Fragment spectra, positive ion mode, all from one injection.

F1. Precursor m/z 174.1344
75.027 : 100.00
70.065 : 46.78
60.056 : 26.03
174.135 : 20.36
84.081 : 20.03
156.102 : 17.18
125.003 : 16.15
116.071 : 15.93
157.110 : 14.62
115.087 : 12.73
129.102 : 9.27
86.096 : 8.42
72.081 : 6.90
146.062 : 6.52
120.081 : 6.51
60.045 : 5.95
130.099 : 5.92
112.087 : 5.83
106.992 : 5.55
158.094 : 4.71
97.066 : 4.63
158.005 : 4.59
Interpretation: Tentative composition C6H16N5O+. The call may need more than this one scan. tR 82 s.

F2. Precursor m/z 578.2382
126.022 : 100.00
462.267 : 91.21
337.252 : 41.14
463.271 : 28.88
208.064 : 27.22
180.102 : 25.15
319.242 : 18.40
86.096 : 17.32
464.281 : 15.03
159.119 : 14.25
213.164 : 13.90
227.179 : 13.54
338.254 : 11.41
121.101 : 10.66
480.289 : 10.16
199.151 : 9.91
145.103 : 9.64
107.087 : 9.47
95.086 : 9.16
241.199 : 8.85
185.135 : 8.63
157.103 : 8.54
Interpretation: Fragments with one fitting formula: 121.101 C9H13+, 95.086 C7H11+, 86.096 C5H12N+. Commonly read as 86.096 (leucine or isoleucine immonium), though other structures fit. Formula: undetermined. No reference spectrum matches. tR 225 s.

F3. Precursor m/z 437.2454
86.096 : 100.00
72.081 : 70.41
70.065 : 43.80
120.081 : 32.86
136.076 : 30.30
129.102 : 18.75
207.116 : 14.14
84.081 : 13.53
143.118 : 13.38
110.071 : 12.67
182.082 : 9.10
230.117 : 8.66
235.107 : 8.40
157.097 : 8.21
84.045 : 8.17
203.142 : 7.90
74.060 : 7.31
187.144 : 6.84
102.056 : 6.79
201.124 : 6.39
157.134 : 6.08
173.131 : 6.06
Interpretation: Fragments with one fitting formula: 157.134 C8H17N2O+, 136.076 C8H10NO+, 120.081 C8H10N+, 86.096 C5H12N+, 84.081 C5H10N+, 84.045 C4H6NO+, 74.060 C3H8NO+, 72.081 C4H10N+, 70.065 C4H8N+. Commonly read as 136.076 (tyrosine immonium), 120.081 (phenylalanine immonium), 86.096 (leucine or isoleucine immonium), though other structures fit. Formula: undetermined. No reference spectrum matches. tR 118 s.

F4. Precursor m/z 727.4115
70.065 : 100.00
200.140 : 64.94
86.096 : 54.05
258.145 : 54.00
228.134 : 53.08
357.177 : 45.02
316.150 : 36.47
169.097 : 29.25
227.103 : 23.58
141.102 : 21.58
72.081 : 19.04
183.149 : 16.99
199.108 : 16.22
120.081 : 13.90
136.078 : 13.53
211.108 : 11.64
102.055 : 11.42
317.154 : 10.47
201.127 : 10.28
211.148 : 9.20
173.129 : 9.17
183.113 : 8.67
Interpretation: Fragments with one fitting formula: 120.081 C8H10N+, 102.055 C4H8NO2+, 86.096 C5H12N+, 72.081 C4H10N+, 70.065 C4H8N+. Commonly read as 86.096 (leucine or isoleucine immonium), 70.065 (proline immonium), though other structures fit. Formula: undetermined. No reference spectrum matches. tR 154 s.

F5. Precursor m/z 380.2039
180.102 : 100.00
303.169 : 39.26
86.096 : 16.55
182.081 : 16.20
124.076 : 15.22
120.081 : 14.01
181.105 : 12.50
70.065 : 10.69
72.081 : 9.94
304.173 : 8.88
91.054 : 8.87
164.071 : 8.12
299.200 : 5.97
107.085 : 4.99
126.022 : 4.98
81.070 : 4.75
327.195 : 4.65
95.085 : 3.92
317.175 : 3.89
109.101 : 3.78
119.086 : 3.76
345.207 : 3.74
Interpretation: Fragments with one fitting formula: 120.081 C8H10N+, 91.054 C7H7+, 86.096 C5H12N+, 72.081 C4H10N+, 70.065 C4H8N+. Commonly read as 86.096 (leucine or isoleucine immonium), though other structures fit. Ranked ion formulas (unconfirmed): C18H31NNaO6+, score 0.11. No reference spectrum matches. tR 171 s.

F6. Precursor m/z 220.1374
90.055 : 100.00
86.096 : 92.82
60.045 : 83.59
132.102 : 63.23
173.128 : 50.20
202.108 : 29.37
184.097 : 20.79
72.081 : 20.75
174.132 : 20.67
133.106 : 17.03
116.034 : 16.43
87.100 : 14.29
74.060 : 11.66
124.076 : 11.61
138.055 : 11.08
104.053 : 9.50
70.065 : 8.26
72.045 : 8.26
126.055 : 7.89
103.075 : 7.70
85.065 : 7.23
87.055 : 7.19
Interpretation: Tentatively Serylleucine, CC(C)CC(NC(=O)C(N)CO)C(=O)O or a related isomer (C9H18N2O4, [M+H]+). Class: Carboxylic acids and derivatives. The selected precursor is its M+1 isotope peak. tR 35 s.

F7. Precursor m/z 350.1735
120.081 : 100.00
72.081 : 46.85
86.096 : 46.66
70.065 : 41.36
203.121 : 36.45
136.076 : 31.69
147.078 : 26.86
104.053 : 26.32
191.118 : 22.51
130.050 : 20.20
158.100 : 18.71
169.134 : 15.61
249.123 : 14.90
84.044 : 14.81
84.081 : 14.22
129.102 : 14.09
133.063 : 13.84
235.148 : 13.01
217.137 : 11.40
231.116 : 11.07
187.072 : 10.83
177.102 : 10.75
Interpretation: Fragments with one fitting formula: 130.050 C5H8NO3+, 120.081 C8H10N+, 86.096 C5H12N+, 84.081 C5H10N+, 84.044 C4H6NO+, 72.081 C4H10N+, 70.065 C4H8N+. Commonly read as 120.081 (phenylalanine immonium), 86.096 (leucine or isoleucine immonium), 70.065 (proline immonium), though other structures fit. Ranked ion formulas (unconfirmed): C14H28N3O5S+, score 0.13. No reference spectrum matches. tR 42 s.

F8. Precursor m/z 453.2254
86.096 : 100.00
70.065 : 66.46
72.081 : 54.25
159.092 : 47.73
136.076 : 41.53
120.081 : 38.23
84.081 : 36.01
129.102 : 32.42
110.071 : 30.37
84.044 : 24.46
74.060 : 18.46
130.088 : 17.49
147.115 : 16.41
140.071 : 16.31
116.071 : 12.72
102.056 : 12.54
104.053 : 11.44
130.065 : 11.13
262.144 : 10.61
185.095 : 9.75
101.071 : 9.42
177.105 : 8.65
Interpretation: Fragments with one fitting formula: 159.092 C10H11N2+, 130.065 C9H8N+, 120.081 C8H10N+, 116.071 C5H10NO2+, 101.071 C4H9N2O+, 86.096 C5H12N+, 84.081 C5H10N+, 84.044 C4H6NO+, 74.060 C3H8NO+, 72.081 C4H10N+, 70.065 C4H8N+. Commonly read as 159.092 (tryptophan immonium), 120.081 (phenylalanine immonium), 86.096 (leucine or isoleucine immonium), though other structures fit. Formula: undetermined. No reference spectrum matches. tR 130 s.

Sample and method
Species: Mus musculus
Mass spectrometer: Q-Exactive
Study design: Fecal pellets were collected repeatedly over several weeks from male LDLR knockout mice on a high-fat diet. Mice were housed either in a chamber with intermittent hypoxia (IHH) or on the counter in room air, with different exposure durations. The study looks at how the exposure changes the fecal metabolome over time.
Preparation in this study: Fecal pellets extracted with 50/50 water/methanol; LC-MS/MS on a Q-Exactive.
Run details: dose: 8 weeks; setting: In chamber; genotype: LDLR knockout; treatment: intermittent hypoxia (IHH); cage: 2; time: collection 4; material: feces; latitude and longitude as deposited: 32.84 N, 117.26 W; medium: high-fat diet; extract: 50/50 water/methanol
Study: Mouse Fecal Metabolites
MassIVE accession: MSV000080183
